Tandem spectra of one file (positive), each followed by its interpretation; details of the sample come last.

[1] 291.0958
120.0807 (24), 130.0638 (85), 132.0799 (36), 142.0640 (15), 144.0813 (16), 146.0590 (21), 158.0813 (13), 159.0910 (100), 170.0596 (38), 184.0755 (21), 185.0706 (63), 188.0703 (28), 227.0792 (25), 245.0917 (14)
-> [M+H]+ of C14H14N2O5; best candidate, uncertain: Malonyltryptophan, O=C(O)CC(=O)NC(Cc1c[nH]c2ccccc12)C(=O)O. (p = 0.66). RT = 215 s.
Structure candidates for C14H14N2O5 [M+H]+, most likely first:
  Malonyltryptophan, O=C(O)CC(=O)NC(Cc1c[nH]c2ccccc12)C(=O)O (66%)
  not listed (34%)
Peak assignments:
  120.0807 = C8H10N+ (loss of C6H5NO5)
  130.0638 = C9H8N+ (loss of C5H7NO5)
  132.0799 = C9H10N+ (loss of C5H5NO5)
  142.0640 = C10H8N+ (loss of C4H7NO5)
  144.0813 = C10H10N+ (loss of C4H5NO5)
  146.0590 = C9H8NO+ (loss of C5H7NO4)
  159.0910 = C10H11N2+ (loss of C4H4O5)
  170.0596 = C11H8NO+ (loss of C3H7NO4)
  184.0755 = C12H10NO+ (loss of C2H5NO4)
  185.0706 = C11H9N2O+ (loss of C3H6O4)
  188.0703 = C11H10NO2+ (loss of C3H5NO3)
  227.0792 = C13H11N2O2+ (loss of CH2O2 + H2O)
  245.0917 = C13H13N2O3+ (loss of CH2O2)

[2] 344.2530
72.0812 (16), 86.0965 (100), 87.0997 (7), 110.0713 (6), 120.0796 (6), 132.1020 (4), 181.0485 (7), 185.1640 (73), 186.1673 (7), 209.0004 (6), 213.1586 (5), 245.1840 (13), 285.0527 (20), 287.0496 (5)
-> Tentatively Val-Leu-Ile, CCC(C)C(NC(=O)C(CC(C)C)NC(=O)C(N)C(C)C)C(=O)O or a related isomer (C17H33N3O4, [M+H]+). Class: Polypeptides. (p = 0.51). RT = 216 s.
Structure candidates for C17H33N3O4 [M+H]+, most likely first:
  Val-Ile-Ile, CCC(C)C(NC(=O)C(NC(=O)C(N)C(C)C)C(C)CC)C(=O)O (6%)
  Val-Ile-Leu, CCC(C)C(NC(=O)C(N)C(C)C)C(=O)NC(CC(C)C)C(=O)O (4%)
  Val-Leu-Ile, CCC(C)C(NC(=O)C(CC(C)C)NC(=O)C(N)C(C)C)C(=O)O (3%)
  not listed (87%)
Peak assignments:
  72.0812 = C4H10N+
  86.0965 = C5H12N+
  110.0713 = C5H8N3+
  120.0796 = C8H10N+
  132.1020 = C6H14NO2+
  181.0485 = C9H9O4+ (loss of C8H25N3)
  185.1640 = C10H21N2O+ (loss of C7H13NO3)
  213.1586 = C11H21N2O2+ (loss of C6H13NO2)
  245.1840 = C12H25N2O3+ (loss of C5H9NO)

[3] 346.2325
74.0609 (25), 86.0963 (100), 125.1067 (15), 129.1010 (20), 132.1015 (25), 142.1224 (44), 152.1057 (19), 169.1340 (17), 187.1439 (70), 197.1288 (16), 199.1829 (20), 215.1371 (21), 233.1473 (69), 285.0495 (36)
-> Tentatively Thr-Leu-Ile, CCC(C)C(NC(=O)C(CC(C)C)NC(=O)C(N)C(C)O)C(=O)O or a related isomer (C16H31N3O5, [M+H]+). Class: Polypeptides. (p = 0.52). RT = 218 s.
Peak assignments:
  74.0609 = C3H8NO+
  86.0963 = C5H12N+
  125.1067 = C7H13N2+
  129.1010 = C6H13N2O+
  132.1015 = C6H14NO2+
  142.1224 = C8H16NO+
  152.1057 = C9H14NO+ (loss of C7H18N2O4)
  169.1340 = C9H17N2O+ (loss of C7H15NO4)
  187.1439 = C9H19N2O2+ (loss of C7H13NO3)
  197.1288 = C10H17N2O2+ (loss of C6H15NO3)
  215.1371 = C10H19N2O3+ (loss of C6H13NO2)
  233.1473 = C10H21N2O4+ (loss of C6H11NO)

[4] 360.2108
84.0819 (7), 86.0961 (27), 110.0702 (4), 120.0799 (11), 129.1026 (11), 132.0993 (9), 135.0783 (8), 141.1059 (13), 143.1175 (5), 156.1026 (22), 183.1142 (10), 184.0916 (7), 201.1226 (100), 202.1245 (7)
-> Tentatively Asp-Leu-Ile, CCC(C)C(NC(=O)C(CC(C)C)NC(=O)C(N)CC(=O)O)C(=O)O or a related isomer (C16H29N3O6, [M+H]+). Class: Polypeptides. (p = 0.51). RT = 218 s.
Structure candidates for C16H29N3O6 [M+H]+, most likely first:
  Asp-Ile-Ile, CCC(C)C(NC(=O)C(NC(=O)C(N)CC(=O)O)C(C)CC)C(=O)O (11%)
  Asp-Leu-Ile, CCC(C)C(NC(=O)C(CC(C)C)NC(=O)C(N)CC(=O)O)C(=O)O (8%)
  Asp-Leu-Leu, CC(C)CC(NC(=O)C(CC(C)C)NC(=O)C(N)CC(=O)O)C(=O)O (7%)
  Asp-Ile-Leu, CCC(C)C(NC(=O)C(N)CC(=O)O)C(=O)NC(CC(C)C)C(=O)O (7%)
  not listed (67%)
Peak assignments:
  86.0961 = C5H12N+
  110.0702 = C5H8N3+
  120.0799 = C8H10N+
  129.1026 = C6H13N2O+
  143.1175 = C7H15N2O+
  184.0916 = C4H14N3O5+ (loss of C12H16O)
  201.1226 = C9H17N2O3+ (loss of C7H13NO3)

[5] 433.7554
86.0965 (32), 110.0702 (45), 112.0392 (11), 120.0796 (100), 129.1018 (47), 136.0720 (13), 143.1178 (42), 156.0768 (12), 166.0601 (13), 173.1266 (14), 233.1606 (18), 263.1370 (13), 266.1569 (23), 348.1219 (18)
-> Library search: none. No confident formula. Fragments with one fitting formula: 112.0392 C5H6NO2+, 86.0965 C5H12N+. RT = 223 s

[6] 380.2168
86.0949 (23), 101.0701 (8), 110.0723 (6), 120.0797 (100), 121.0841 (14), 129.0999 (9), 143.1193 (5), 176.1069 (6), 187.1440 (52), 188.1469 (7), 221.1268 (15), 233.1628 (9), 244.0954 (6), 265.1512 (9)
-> Tentatively Thr-Leu-Phe, CC(C)CC(NC(=O)C(N)C(C)O)C(=O)NC(Cc1ccccc1)C(=O)O or a related isomer (C19H29N3O5, [M+H]+). (p = 0.52). RT = 227 s.
Structure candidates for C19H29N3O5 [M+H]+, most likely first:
  Thr-Leu-Phe, CC(C)CC(NC(=O)C(N)C(C)O)C(=O)NC(Cc1ccccc1)C(=O)O (9%)
  Thr-Phe-Leu, CC(C)CC(NC(=O)C(Cc1ccccc1)NC(=O)C(N)C(C)O)C(=O)O (6%)
  Thr-Phe-Ile, CCC(C)C(NC(=O)C(Cc1ccccc1)NC(=O)C(N)C(C)O)C(=O)O (4%)
  Thr-Ile-Phe, CCC(C)C(NC(=O)C(N)C(C)O)C(=O)NC(Cc1ccccc1)C(=O)O (4%)
  not listed (77%)
Peak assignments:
  86.0949 = C5H12N+
  101.0701 = C4H9N2O+
  120.0797 = C8H10N+
  176.1069 = C11H14NO+
  187.1440 = C9H19N2O2+ (loss of C10H11NO3)
  221.1268 = C12H17N2O2+ (loss of C7H13NO3)
  233.1628 = C14H21N2O+ (loss of C5H9NO4)

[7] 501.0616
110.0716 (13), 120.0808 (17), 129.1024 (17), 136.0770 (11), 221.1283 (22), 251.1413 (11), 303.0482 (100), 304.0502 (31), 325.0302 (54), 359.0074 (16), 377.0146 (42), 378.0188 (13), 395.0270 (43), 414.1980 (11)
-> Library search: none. Ranked ion formulas (unconfirmed): C19H21N2O10S2+ 0.10. Mass differences fit C6H8O6 to 325.0302. Fragments with one fitting formula: 129.1024 C6H13N2O+, 120.0808 C8H10N+. RT = 228 s

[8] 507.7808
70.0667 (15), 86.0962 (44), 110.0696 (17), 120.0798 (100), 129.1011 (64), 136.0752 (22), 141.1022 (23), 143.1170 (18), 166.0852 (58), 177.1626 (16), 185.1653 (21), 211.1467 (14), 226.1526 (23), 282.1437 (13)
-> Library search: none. No confident formula. Fragments with one fitting formula: 120.0798 C8H10N+, 86.0962 C5H12N+. RT = 231 s

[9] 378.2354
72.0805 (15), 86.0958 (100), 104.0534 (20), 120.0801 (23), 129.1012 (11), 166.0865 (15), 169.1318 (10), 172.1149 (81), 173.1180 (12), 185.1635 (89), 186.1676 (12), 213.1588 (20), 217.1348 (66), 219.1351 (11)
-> Tentatively Val-Leu-Phe, CC(C)CC(NC(=O)C(N)C(C)C)C(=O)NC(Cc1ccccc1)C(=O)O or a related isomer (C20H31N3O4, [M+H]+). (p = 0.51). RT = 232 s.
Peak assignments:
  72.0805 = C4H10N+
  86.0958 = C5H12N+
  120.0801 = C8H10N+
  129.1012 = C6H13N2O+
  166.0865 = C9H12NO2+
  169.1318 = C9H17N2O+
  185.1635 = C10H21N2O+ (loss of C10H11NO3)
  213.1588 = C11H21N2O2+ (loss of C9H11NO2)

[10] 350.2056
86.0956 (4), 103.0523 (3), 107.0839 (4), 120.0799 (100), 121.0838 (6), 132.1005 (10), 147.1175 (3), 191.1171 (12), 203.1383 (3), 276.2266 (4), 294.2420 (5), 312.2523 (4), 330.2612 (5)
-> Likely formula C18H27N3O4 ([M+H]+, ion C18H28N3O4+). (p = 0.96). RT = 234 s.
Structure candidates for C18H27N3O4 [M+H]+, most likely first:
  Phe-Ala-Ile, CCC(C)C(NC(=O)C(C)NC(=O)C(N)Cc1ccccc1)C(=O)O (10%)
  Ala-Phe-Leu, CC(C)CC(NC(=O)C(Cc1ccccc1)NC(=O)C(C)N)C(=O)O (5%)
  not listed (85%)
Peak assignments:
  86.0956 = C5H12N+
  120.0799 = C8H10N+
  132.1005 = C6H14NO2+
  191.1171 = C11H15N2O+ (loss of C7H13NO3)

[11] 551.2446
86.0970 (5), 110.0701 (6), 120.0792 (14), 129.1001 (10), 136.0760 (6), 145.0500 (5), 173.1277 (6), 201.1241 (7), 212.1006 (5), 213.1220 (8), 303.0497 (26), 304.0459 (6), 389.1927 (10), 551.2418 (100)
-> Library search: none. No confident formula. Mass differences fit C6H10O5 to 389.1927. Fragments with one fitting formula: 136.0760 C8H10NO+, 86.0970 C5H12N+. RT = 237 s

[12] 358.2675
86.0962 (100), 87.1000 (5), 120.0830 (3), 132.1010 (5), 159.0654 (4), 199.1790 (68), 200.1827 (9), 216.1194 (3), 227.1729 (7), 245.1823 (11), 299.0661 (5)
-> Likely formula C18H35N3O4 ([M+H]+, ion C18H36N3O4+). (p = 0.97). RT = 239 s.
Structure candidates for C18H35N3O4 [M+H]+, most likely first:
  Leu-leu-leu, CC(C)CC(N)C(=O)NC(CC(C)C)C(=O)NC(CC(C)C)C(=O)O (15%)
  Ile-Ile-Ile, CCC(C)C(N)C(=O)NC(C(=O)NC(C(=O)O)C(C)CC)C(C)CC (4%)
  not listed (81%)
Peak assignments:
  86.0962 = C5H12N+
  132.1010 = C6H14NO2+
  199.1790 = C11H23N2O+ (loss of C7H13NO3)
  227.1729 = C12H23N2O2+ (loss of C6H13NO2)

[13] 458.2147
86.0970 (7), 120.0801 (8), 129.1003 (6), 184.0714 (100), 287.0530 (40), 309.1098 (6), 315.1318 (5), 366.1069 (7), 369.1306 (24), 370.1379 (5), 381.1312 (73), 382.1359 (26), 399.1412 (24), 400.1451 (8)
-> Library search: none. No confident formula. Mass differences fit C3H9N to 399.1412. Fragments with one fitting formula: 120.0801 C8H10N+, 86.0970 C5H12N+. RT = 242 s

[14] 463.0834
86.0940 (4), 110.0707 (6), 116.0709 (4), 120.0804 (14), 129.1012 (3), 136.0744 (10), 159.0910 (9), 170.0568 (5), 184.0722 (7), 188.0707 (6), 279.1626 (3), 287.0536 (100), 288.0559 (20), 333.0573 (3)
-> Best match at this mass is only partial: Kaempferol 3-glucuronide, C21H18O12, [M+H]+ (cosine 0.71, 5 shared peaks). No confident formula. Mass differences fit C6H8O6 to 287.0536. Fragments with one fitting formula: 120.0804 C8H10N+. RT = 243 s

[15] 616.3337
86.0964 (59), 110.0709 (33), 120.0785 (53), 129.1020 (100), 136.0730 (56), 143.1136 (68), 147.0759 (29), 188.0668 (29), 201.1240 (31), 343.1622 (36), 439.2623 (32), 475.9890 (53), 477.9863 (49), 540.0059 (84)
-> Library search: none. No confident formula. Fragments with one fitting formula: 86.0964 C5H12N+. RT = 243 s

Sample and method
Source given for the study: food fermentation metagenome
MS platform: maXis
Preparation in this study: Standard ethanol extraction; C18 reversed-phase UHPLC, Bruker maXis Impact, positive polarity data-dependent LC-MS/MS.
Study design: Untargeted LC-MS/MS metabolomics of a plate of fermented food samples (pickles, yogurt, tempeh, miso, bread, chocolate, salami and others) from the Global FoodOmics project. Samples are ethanol extracts with no designed treatment comparison; foods differ by type.
Method: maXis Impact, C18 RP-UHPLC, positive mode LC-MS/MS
Extract: ethanol
Dose: 10 uL injection
Project: GFOP - Food - Plate4 fermented
